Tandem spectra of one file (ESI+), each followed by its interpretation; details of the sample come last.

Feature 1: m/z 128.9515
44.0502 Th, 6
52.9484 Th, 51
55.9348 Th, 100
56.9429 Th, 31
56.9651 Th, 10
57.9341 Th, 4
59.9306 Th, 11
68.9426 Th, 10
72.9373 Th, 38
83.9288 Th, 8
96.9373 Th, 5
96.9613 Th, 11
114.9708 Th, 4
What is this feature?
Likely inorganic or metal-containing ion. Estimated probability 0.80.

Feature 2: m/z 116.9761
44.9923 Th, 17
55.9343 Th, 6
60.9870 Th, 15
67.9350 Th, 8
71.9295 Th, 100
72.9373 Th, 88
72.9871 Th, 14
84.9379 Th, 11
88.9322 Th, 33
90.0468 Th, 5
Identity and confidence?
Likely inorganic or metal-containing ion. Estimated probability 0.80.

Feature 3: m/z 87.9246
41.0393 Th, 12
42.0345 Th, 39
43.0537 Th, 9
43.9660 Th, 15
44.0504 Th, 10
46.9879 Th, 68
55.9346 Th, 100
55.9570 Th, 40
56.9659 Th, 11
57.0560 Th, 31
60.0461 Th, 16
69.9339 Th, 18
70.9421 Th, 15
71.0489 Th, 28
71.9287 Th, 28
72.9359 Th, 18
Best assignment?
Likely inorganic or metal-containing ion. Estimated probability 0.80.

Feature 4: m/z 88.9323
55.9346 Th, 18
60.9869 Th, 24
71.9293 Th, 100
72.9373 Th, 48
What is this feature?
Likely inorganic or metal-containing ion. Estimated probability 0.80.

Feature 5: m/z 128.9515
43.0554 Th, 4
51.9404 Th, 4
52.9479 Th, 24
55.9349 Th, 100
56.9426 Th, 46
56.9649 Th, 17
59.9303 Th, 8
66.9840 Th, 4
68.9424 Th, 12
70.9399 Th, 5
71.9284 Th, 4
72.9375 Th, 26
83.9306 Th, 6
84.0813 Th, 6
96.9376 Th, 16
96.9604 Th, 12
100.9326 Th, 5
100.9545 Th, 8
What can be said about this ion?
Likely inorganic or metal-containing ion. Estimated probability 0.80.

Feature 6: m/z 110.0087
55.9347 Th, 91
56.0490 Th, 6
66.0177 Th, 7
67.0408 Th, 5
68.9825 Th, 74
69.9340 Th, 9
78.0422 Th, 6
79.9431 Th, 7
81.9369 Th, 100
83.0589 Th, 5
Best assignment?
Likely inorganic or metal-containing ion. Estimated probability 0.80.

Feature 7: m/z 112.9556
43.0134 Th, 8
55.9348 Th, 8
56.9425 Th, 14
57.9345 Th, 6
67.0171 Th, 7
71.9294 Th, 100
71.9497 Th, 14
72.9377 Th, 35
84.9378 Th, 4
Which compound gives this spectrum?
Likely inorganic or metal-containing ion. Estimated probability 0.80.

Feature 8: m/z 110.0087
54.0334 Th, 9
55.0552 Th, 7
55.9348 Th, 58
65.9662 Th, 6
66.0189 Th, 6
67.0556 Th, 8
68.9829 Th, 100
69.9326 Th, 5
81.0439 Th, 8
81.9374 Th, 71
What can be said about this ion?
Likely inorganic or metal-containing ion. Estimated probability 0.80.

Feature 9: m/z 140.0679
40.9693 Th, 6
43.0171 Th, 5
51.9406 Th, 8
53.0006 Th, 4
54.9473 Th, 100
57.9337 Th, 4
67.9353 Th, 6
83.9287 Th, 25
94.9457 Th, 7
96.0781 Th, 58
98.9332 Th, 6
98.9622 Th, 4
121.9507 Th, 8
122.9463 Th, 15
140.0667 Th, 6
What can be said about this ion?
Best ion formula, uncertain: C5H11NNaO2+. This spectrum alone may not be enough to confirm it. Much of the strong signal is not assigned to this ion.

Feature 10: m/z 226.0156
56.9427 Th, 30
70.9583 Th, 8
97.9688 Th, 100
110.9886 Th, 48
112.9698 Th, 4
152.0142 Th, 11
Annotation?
Likely inorganic or metal-containing ion. Estimated probability 0.80.

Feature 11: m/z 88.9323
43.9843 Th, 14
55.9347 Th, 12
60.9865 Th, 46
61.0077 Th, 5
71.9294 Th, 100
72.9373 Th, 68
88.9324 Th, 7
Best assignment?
Likely inorganic or metal-containing ion. Estimated probability 0.80.

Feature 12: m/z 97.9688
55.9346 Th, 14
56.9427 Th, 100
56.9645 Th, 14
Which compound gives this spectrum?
Likely inorganic or metal-containing ion. Estimated probability 0.80.

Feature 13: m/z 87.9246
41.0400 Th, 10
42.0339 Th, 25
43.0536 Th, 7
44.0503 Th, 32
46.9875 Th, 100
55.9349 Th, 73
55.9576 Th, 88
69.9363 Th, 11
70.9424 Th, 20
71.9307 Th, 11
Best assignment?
Likely inorganic or metal-containing ion. Estimated probability 0.80.

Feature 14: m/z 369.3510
43.0545 Th, 15 (C3H7+)
69.0704 Th, 18 (C5H9+)
71.0859 Th, 34 (C5H11+)
81.0701 Th, 36 (C6H9+)
95.0856 Th, 24 (C7H11+)
97.1015 Th, 19 (C7H13+)
109.1012 Th, 34 (C8H13+)
121.0991 Th, 30
129.0437 Th, 21
135.1173 Th, 56 (C10H15+)
137.1314 Th, 25 (C10H17+)
147.1169 Th, 49 (C11H15+)
161.1319 Th, 41 (C12H17+)
175.1473 Th, 23 (C13H19+ loss of C14H26)
190.0739 Th, 25
203.1790 Th, 24 (C15H23+ loss of C12H22)
216.0581 Th, 16
217.1931 Th, 15
243.2094 Th, 18 (C18H27+ loss of C9H18)
244.2197 Th, 15
334.1116 Th, 35
369.3493 Th, 100 (C27H45+ precursor)
Which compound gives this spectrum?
Best ion formula, uncertain: C27H45+. Estimated probability 0.89.
Structure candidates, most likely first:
  CC(C)CC=CC(C)C1CCC2C3CC=C4CCCCC4(C)C3CCC12C as [M+H]+ 30%
  Cholesterol, CC(C)CCCC(C)C1CCC2C3CC=C4CC(O)CCC4(C)C3CCC12C as [M+H-H2O]+ 6%
  something else 64%

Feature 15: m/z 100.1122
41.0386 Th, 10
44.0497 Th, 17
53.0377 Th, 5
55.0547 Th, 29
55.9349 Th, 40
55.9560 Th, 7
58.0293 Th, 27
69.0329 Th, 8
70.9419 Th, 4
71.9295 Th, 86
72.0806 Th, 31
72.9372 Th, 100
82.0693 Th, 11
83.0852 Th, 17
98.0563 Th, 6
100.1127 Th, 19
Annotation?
C6H14N+; most likely C6H13N as [M+H]+. No structure assigned. Much of the strong signal is not assigned to this ion.

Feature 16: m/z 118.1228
44.0502 Th, 42 (C2H6N+ loss of C4H10O)
45.0339 Th, 20 (C2H5O+ loss of C4H11N)
46.0655 Th, 6 (C2H8N+ loss of C4H8O)
58.0656 Th, 53 (C3H8N+ loss of C3H8O)
59.0732 Th, 60
71.9288 Th, 4
72.0810 Th, 29 (C4H10N+ loss of C2H6O)
72.9369 Th, 10
74.0967 Th, 15 (C4H12N+ loss of C2H4O)
91.0544 Th, 100
100.1123 Th, 28 (C6H14N+ loss of H2O)
118.1218 Th, 10 (C6H16NO+ precursor)
What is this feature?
Likely N,N-Diethylethanolamine, CCN(CC)CCO (C6H15NO, [M+H]+). Class: Organonitrogen compounds. Estimated probability 0.77.
Structure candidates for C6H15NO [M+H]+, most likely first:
  N,N-Diethylethanolamine, CCN(CC)CCO 77%
  something else 23%

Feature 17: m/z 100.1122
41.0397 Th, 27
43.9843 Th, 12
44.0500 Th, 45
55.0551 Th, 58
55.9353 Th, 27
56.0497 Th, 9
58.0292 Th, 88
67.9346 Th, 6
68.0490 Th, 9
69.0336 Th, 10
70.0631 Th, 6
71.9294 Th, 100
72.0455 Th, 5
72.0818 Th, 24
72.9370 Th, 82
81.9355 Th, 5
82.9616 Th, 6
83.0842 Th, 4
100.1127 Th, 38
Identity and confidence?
Best ion formula, uncertain: C6H14N+. This spectrum alone may not be enough to confirm it. Much of the strong signal is not assigned to this ion.

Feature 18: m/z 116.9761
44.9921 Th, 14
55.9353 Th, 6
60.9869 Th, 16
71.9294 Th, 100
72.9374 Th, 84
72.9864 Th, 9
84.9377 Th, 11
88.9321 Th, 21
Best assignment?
Likely inorganic or metal-containing ion. Estimated probability 0.80.

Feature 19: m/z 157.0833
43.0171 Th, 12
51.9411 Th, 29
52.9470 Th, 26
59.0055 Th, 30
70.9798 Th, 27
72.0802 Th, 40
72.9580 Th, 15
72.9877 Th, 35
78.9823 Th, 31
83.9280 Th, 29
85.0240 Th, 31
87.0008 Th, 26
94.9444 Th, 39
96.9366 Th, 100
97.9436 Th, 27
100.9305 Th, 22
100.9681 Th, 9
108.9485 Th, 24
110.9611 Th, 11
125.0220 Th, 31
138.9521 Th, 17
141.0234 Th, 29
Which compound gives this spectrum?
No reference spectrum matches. No confident formula. Fragments with one fitting formula: 43.0171 C2H3O+.

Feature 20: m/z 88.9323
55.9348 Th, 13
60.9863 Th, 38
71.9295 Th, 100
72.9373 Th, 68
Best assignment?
Likely inorganic or metal-containing ion. Estimated probability 0.80.

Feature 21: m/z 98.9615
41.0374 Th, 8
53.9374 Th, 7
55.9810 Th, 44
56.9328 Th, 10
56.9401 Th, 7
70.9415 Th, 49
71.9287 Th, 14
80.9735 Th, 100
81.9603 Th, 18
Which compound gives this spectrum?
Likely inorganic or metal-containing ion. Estimated probability 0.80.

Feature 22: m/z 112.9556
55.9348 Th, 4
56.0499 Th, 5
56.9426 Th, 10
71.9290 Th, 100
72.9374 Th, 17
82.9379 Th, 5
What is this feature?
Likely inorganic or metal-containing ion. Estimated probability 0.80.

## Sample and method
Sample origin: Homo sapiens
MS platform: 6545 Q-TOF LC/MS
Data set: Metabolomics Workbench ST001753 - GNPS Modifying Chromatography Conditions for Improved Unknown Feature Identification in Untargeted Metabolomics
